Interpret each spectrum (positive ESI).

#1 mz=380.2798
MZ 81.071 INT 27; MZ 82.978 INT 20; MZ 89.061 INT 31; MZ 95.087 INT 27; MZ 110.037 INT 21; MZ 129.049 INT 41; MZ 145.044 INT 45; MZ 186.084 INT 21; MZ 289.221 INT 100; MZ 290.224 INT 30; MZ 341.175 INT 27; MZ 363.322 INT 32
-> Best ion formula, uncertain: C22H38NO4+. Much of the strong signal is not assigned to this ion. RT = 5.4 min

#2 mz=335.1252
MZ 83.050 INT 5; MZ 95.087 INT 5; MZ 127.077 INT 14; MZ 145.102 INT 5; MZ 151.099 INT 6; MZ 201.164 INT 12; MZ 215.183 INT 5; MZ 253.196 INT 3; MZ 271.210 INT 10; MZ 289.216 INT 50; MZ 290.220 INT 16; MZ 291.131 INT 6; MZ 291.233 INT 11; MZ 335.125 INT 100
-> Low-mass fragments fit 151.099 C7H11N4+, 145.102 C11H13+. No formula scored well. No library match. RT = 5.4 min

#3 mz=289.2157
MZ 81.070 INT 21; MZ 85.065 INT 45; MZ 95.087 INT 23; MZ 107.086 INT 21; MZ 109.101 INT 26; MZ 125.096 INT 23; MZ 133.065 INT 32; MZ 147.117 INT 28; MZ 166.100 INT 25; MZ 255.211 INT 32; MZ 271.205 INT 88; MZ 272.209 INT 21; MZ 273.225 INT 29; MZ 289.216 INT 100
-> The ion is C19H29O2+. A better scan would help confirm this. RT = 5.4 min

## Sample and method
Source given for the study: environmental samples
Instrument: Q-Exactive
Preparation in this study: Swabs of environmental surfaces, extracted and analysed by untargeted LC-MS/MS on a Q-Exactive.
Setting: human habitat
Material: environmental swab
Title: MS Human Habitat Group 2
